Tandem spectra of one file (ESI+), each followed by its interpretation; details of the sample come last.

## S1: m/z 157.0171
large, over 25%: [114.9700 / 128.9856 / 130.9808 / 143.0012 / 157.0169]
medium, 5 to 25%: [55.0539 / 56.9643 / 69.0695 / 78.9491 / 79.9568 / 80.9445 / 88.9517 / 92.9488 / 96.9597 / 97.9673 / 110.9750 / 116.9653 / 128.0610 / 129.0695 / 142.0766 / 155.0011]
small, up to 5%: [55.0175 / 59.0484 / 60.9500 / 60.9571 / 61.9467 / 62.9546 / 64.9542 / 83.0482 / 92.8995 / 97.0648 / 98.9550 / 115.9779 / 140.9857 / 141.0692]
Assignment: Neutral losses: C2H4 to 128.9856, C3H6 to 114.9700. RT 18.0 min.

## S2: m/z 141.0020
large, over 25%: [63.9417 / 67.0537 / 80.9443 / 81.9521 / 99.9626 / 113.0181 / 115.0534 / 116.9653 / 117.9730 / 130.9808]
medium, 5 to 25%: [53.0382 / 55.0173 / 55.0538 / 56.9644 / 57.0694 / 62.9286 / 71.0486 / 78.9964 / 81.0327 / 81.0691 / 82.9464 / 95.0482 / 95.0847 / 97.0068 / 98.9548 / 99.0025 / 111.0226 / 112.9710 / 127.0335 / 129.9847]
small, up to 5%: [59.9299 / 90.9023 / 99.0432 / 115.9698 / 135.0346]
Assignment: Reads as inorganic or metal-containing ion. A better scan would help confirm this. Estimated probability 0.78. RT 18.0 min.

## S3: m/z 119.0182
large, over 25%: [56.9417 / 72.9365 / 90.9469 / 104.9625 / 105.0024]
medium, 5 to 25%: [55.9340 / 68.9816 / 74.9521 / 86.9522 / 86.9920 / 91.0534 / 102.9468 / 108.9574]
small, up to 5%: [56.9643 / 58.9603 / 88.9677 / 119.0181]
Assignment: Reads as inorganic or metal-containing ion. Estimated probability 0.80. RT 18.0 min.

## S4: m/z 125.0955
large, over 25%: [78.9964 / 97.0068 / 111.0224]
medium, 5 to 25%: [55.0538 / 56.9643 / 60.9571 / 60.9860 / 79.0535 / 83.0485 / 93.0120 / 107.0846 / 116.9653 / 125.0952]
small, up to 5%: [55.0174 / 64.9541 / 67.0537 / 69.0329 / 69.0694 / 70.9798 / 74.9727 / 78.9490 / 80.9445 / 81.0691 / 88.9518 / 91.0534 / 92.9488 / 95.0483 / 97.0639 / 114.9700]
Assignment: Likely formula C8H12O ([M+H]+, ion C8H13O+). Much of the strong signal is not assigned to this ion. RT 18.0 min.

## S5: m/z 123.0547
large, over 25%: [72.9365 / 80.0488 [C5H6N+ (HNCO lost)] / 123.0544 [precursor]]
medium, 5 to 25%: [53.0381 [C4H5+ (C2H2N2O lost)] / 55.0538 [C4H7+ (C2N2O lost)] / 56.9417 / 58.9322 / 59.9297 / 60.9376 / 67.0537 [C5H7+ (CN2O lost)] / 79.0535 / 81.0691 / 90.9469 / 95.0483 / 95.0847 / 96.0436 [C5H6NO+ (HCN lost)] / 104.9625 / 108.9578]
small, up to 5%: [55.0174 / 58.9603 / 58.9973 / 74.9522 / 77.0076 / 77.9402 / 78.0331 [C5H4N+ (CH3NO lost)] / 78.9479 / 91.0232 / 93.0692 / 102.9468 / 105.0438 / 105.0691 / 106.0279 / 106.9427 / 108.0561]
Assignment: [M+H]+ of C6H6N2O; probably Nicotinamide, NC(=O)c1cccnc1 or a near isomer. Estimated probability 0.80. RT 18.0 min.
Structure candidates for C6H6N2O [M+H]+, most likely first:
- 0.42 Nicotinamide, NC(=O)c1cccnc1
- 0.58 not listed

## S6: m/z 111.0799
large, over 25%: [55.0173 [C3H3O+ (C4H8 lost)] / 55.0537 [C4H7+ (C3H4O lost)] / 65.0380 [C5H5+ (C2H6O lost)] / 93.0690 [C7H9+ (H2O lost)] / 97.0067 / 111.0794 [precursor]]
medium, 5 to 25%: [53.0382 [C4H5+ (C3H6O lost)] / 56.0490 / 56.9643 / 60.9570 / 60.9859 / 63.9418 / 67.0536 [C5H7+ (C2H4O lost)] / 69.0328 [C4H5O+ (C3H6 lost)] / 69.0692 [C5H9+ (C2H2O lost)] / 77.0378 [C6H5+ (CH6O lost)] / 78.9490 / 78.9963 / 79.0536 [C6H7+ (CH4O lost)] / 80.9443 / 82.0518 / 83.0482 [C5H7O+ (C2H4 lost)] / 83.0595 / 83.0851 [C6H11+ (CO lost)] / 91.0534 / 93.0325 / 93.0440 / 94.0282 / 95.0482 [C6H7O+ (CH4 lost)] / 105.0441]
small, up to 5%: [57.0329 / 59.0854 / 64.9541 / 68.0488 / 81.0691 [C6H9+ (CH2O lost)] / 98.9551]
Assignment: Likely formula C7H10O ([M+H]+, ion C7H11O+). Estimated probability 0.82. RT 18.1 min.

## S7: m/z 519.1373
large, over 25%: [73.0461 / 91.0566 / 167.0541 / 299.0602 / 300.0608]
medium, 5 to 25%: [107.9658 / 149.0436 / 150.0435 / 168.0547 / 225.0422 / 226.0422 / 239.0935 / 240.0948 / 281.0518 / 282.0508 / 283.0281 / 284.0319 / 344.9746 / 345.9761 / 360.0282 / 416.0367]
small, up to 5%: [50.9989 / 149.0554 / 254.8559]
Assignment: Reads as siloxane background ion. Estimated probability 0.95. RT 18.0 min.

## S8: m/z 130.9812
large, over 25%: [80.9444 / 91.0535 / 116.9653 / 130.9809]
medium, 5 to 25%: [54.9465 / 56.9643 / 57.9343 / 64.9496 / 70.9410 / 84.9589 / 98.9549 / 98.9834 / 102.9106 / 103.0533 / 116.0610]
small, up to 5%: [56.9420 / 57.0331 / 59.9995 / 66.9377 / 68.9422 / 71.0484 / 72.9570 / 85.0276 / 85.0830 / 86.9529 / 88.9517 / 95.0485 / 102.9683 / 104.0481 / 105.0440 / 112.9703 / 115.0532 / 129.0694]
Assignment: Neutral losses: CH4O to 98.9549. RT 18.1 min.

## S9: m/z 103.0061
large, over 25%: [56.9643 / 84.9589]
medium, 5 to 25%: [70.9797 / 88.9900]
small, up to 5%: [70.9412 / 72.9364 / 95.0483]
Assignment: Reads as inorganic or metal-containing ion. Estimated probability 0.80. RT 18.0 min.

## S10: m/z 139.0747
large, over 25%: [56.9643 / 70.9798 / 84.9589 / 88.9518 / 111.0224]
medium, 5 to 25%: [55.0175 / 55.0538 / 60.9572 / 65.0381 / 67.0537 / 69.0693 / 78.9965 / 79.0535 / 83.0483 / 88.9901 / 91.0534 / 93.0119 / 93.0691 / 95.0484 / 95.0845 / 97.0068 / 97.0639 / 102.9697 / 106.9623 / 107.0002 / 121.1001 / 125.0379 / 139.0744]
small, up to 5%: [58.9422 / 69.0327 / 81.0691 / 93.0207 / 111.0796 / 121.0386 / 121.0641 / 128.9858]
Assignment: Ion formula probably C8H11O2+. The call may need more than this one scan. Much of the strong signal is not assigned to this ion. RT 18.1 min.

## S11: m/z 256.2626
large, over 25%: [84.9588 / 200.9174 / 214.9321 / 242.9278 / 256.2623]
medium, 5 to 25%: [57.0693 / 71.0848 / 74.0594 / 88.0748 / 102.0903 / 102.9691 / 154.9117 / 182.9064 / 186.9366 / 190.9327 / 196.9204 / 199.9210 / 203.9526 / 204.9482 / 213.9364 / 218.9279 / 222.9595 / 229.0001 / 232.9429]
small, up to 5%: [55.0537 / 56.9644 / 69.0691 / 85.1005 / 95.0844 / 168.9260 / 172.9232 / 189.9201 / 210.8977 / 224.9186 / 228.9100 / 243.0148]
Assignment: Ion formula C16H34NO+; adduct and structure open. Much of the strong signal is not assigned to this ion. RT 18.0 min.

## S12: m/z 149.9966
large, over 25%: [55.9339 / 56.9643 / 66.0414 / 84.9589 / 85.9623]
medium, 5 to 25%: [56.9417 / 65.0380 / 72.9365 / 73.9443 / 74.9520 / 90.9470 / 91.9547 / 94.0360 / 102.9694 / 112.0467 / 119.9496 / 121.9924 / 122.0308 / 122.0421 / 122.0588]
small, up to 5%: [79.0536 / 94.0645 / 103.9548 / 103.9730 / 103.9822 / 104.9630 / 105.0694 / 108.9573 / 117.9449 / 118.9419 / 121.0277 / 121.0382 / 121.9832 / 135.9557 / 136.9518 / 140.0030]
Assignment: Reads as inorganic or metal-containing ion. Estimated probability 0.80. RT 18.1 min.

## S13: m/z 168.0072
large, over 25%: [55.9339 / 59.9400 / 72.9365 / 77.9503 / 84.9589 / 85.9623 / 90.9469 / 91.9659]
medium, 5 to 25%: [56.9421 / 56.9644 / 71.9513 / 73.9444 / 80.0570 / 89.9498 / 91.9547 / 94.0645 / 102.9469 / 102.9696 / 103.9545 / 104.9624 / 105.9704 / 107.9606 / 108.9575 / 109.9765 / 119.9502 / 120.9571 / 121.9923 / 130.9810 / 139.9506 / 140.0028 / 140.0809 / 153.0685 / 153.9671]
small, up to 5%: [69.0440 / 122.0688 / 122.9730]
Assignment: Reads as inorganic or metal-containing ion. Estimated probability 0.80. RT 18.0 min.

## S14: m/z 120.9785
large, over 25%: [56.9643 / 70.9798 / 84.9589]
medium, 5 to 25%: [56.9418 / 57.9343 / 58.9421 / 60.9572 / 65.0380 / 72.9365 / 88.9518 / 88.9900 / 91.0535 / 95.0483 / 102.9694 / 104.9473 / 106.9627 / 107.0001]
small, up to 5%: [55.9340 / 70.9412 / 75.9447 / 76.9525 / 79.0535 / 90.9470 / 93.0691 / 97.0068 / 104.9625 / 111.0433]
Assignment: Reads as inorganic or metal-containing ion. A better scan would help confirm this. Estimated probability 0.78. RT 18.1 min.

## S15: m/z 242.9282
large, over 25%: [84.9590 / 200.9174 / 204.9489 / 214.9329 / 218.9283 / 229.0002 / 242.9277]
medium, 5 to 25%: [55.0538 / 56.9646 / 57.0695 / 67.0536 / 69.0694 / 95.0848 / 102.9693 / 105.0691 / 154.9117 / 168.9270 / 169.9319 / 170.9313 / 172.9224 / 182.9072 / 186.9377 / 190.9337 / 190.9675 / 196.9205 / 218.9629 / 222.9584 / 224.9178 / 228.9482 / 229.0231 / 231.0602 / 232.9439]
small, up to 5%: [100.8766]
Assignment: Neutral losses: CO to 214.9329, C2H2O to 200.9174, C2H4O2 to 182.9072. RT 18.0 min.

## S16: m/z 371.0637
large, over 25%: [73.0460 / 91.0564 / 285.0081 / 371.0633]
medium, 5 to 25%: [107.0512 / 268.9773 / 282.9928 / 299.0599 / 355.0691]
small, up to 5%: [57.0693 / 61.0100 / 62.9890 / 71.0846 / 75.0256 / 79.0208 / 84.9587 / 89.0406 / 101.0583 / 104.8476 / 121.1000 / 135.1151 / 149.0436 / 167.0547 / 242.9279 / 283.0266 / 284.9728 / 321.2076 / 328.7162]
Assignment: Reads as siloxane background ion. Estimated probability 0.95. RT 18.0 min.

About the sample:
Acquired on: Orbitrap Fusion Lumos
Study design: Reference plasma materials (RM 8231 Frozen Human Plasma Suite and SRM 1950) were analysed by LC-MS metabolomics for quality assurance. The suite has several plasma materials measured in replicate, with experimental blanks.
Method: C18 HSS T3, positive mode
Run type: blank
Study: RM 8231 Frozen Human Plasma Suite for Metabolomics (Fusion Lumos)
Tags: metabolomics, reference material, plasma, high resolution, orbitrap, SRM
